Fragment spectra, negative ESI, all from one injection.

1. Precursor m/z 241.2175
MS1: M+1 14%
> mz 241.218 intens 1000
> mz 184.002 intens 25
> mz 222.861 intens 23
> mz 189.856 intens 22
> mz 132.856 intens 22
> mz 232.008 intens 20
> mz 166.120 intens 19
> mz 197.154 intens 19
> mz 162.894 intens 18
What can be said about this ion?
Tentative composition C15H29O2-. This scan alone may not settle the call. RT 20.8 min. Collision energy 40.

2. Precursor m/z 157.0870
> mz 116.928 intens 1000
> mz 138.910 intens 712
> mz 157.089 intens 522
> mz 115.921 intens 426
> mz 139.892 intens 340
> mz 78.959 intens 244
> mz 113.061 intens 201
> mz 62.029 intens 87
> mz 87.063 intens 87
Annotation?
C8H13O3-; most likely C8H14O3 as [M-H]-. No structure assigned. The spectrum may be mixed. RT 20.8 min. Collision energy 40.

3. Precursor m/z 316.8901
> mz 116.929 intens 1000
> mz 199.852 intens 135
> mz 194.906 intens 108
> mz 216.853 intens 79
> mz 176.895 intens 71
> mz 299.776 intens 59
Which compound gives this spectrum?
Reads as inorganic or metal-containing ion. The spectrum may be mixed. RT 20.8 min. Collision energy 40.

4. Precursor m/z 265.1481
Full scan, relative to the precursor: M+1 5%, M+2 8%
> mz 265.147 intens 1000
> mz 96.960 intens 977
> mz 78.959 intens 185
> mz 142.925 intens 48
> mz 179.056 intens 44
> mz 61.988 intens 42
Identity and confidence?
Tentative composition C12H25O4S-. Likely class: Organic sulfuric acids and derivatives. This scan alone may not settle the call. RT 20.8 min. Collision energy 40.
Annotated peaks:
  96.960 = HO4S-
  265.147 = C12H25O4S- (precursor)
Candidates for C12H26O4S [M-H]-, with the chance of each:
  Dodecyl sulfate, CCCCCCCCCCCCOS(=O)(=O)O, p=0.23
  not listed, p=0.77

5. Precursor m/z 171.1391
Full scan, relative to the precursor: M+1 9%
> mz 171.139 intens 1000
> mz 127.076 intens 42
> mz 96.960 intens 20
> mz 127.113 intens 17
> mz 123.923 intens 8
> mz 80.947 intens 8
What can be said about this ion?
C10H19O2-; most likely C10H20O2 as [M-H]-. No structure assigned. RT 20.8 min. Collision energy 40.
Annotated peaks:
  127.076 = C7H11O2- (C3H8 lost)
  127.113 = C8H15O- (C2H4O lost)
  171.139 = C10H19O2- (precursor)
Candidates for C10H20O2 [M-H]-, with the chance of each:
  4-methyl-2-(propan-2-yl)hexanoic acid, CCC(C)CC(C(=O)O)C(C)C, p=0.15
  2,5,5-trimethyl-2-propyl-1,3-dioxane, CCCC1(C)OCC(C)(C)CO1, p=0.04
  3,3,5,5-tetramethylhexanoic acid, CC(C)(C)CC(C)(C)CC(=O)O, p=0.03
  not listed, p=0.78

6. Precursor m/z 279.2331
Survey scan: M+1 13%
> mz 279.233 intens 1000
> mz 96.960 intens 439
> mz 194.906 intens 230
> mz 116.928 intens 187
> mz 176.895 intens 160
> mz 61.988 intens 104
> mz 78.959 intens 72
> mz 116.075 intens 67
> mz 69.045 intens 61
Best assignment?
Tentative composition C18H31O2-. RT 20.9 min. Collision energy 40.

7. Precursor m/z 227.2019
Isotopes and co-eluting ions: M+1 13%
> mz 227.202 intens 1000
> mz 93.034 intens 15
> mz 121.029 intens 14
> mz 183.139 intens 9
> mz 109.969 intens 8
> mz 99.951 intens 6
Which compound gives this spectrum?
C14H27O2-; most likely C14H28O2 as [M-H]-. No structure assigned. RT 20.9 min. Collision energy 40.

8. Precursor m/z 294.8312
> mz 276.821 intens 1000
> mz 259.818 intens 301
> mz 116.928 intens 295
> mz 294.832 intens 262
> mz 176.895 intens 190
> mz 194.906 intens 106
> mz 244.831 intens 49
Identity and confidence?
Reads as inorganic or metal-containing ion. RT 20.9 min. Collision energy 40.

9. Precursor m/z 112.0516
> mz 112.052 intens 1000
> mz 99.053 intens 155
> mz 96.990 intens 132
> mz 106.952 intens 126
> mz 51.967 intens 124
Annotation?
Tentative composition C4H6N3O-. RT 20.9 min. Collision energy 40.

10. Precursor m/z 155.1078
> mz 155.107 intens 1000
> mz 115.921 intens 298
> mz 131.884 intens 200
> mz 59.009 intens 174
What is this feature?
The ion is C9H15O2-. The spectrum may be mixed. RT 20.9 min. Collision energy 40.

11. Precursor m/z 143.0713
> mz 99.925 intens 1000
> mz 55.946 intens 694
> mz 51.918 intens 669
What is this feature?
Tentative composition C7H11O3-. The spectrum may be mixed. RT 20.9 min. Collision energy 40.

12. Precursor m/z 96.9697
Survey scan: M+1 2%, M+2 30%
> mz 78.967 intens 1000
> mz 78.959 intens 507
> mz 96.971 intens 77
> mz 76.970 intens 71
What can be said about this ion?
Reads as inorganic or metal-containing ion. RT 21.0 min. Collision energy 40.

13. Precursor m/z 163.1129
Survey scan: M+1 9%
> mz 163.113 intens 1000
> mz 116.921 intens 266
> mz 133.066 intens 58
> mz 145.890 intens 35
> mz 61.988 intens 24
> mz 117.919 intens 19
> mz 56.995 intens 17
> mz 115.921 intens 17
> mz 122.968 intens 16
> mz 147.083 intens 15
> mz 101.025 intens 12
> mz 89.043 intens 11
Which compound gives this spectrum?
C11H15O-; most likely C11H16O as [M-H]-. No structure assigned. RT 21.0 min. Collision energy 40.

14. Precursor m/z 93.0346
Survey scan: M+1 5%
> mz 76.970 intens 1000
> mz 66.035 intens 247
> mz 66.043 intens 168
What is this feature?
Tentative composition C6H5O-. Some main peaks are unassigned, so the spectrum may be mixed. RT 21.0 min. Collision energy 40.

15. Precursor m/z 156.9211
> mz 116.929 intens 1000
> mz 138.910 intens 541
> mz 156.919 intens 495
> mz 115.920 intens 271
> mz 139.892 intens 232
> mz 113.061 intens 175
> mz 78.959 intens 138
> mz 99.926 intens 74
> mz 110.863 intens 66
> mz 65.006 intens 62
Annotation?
Reads as inorganic or metal-containing ion. The spectrum may be mixed. RT 21.0 min. Collision energy 40.

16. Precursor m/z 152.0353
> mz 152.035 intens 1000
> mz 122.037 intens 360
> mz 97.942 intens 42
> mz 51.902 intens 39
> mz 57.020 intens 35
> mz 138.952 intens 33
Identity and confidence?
C7H6NO3-; most likely C7H7NO3 as [M-H]-. No structure assigned. RT 21.0 min. Collision energy 40.

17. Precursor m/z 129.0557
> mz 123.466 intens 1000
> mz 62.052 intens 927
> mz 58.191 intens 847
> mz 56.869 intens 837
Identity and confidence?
The ion is C6H9O3-. This scan alone may not settle the call. The spectrum may be mixed. RT 21.0 min. Collision energy 40.

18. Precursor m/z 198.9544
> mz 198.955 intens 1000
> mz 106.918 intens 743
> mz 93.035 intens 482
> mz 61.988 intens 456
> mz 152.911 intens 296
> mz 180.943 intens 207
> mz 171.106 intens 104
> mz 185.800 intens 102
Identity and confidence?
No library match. No formula scored well. Mass differences fit C2H6O to 152.911. The spectrum may be mixed. RT 21.0 min. Collision energy 40.

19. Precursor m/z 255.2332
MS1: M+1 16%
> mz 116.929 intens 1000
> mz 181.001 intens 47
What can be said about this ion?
Tentative composition C16H31O2-. Some main peaks are unassigned, so the spectrum may be mixed. RT 21.0 min. Collision energy 40.

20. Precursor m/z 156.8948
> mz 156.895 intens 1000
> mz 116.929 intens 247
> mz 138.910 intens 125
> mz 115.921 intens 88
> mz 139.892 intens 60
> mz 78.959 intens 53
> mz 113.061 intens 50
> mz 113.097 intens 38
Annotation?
Reads as inorganic or metal-containing ion. The spectrum may be mixed. RT 21.0 min. Collision energy 40.

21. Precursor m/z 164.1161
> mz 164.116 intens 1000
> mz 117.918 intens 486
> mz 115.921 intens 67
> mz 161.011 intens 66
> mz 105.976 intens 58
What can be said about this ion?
Tentative composition C11H15O-. The selected precursor is its M+1 isotope peak. RT 21.0 min. Collision energy 40.

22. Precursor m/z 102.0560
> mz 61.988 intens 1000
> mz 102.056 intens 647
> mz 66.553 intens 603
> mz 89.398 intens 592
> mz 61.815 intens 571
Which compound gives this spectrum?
The ion is C4H8NO2-. This scan alone may not settle the call. Some main peaks are unassigned, so the spectrum may be mixed. The spectrum may be mixed. RT 21.0 min. Collision energy 40.

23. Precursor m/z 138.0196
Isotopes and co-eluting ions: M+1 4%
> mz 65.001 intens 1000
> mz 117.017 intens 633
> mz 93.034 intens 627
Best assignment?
Tentative composition C6H4NO3-. This scan alone may not settle the call. RT 21.1 min. Collision energy 40.

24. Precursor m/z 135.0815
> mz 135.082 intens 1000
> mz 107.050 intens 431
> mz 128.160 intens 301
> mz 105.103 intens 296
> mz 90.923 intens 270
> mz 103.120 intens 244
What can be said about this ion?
C9H11O-; most likely C9H12O as [M-H]-. No structure assigned. The spectrum may be mixed. RT 21.1 min. Collision energy 40.

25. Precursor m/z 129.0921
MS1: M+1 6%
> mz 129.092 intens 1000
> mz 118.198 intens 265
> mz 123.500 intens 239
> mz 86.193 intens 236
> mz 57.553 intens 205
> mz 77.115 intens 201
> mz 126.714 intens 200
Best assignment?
The ion is C7H13O2-. This scan alone may not settle the call. Some main peaks are unassigned, so the spectrum may be mixed. RT 21.1 min. Collision energy 40.

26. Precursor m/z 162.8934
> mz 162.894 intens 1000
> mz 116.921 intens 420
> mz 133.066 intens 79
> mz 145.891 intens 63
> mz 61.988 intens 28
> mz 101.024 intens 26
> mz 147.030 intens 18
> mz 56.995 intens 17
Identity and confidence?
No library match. No formula scored well. The spectrum may be mixed. RT 21.1 min. Collision energy 40.

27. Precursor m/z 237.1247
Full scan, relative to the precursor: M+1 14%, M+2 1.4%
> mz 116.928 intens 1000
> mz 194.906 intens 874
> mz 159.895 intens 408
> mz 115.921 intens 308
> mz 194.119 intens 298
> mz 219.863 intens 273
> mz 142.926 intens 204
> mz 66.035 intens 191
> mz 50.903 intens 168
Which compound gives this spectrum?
C12H17N2O3-; most likely C12H18N2O3 as [M-H]-. No structure assigned. Some main peaks are unassigned, so the spectrum may be mixed. RT 21.1 min. Collision energy 40.

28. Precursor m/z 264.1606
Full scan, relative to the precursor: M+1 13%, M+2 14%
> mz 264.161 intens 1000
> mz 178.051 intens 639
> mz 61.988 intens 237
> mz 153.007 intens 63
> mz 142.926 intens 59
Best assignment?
Tentative composition C15H22NO3-. RT 21.1 min. Collision energy 40.
Annotated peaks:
  178.051 = C9H8NO3- (C6H14 lost)
  264.161 = C15H22NO3- (precursor)

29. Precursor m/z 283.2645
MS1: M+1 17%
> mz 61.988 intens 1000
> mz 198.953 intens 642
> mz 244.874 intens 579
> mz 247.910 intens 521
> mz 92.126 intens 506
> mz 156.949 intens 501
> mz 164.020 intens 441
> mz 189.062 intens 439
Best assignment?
Tentative composition C18H35O2-. Some main peaks are unassigned, so the spectrum may be mixed. RT 21.1 min. Collision energy 40.

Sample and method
MS platform: Thermo Q Exactive HF-X Orbitrap
Method: negative ion data-dependent MS/MS
Run type: pooled QC
Sample metadata: chromatography: HILIC; SeQuant ZIC- pHILIC (150 x 2.1mm,5um); material: Blood (serum)
Dataset: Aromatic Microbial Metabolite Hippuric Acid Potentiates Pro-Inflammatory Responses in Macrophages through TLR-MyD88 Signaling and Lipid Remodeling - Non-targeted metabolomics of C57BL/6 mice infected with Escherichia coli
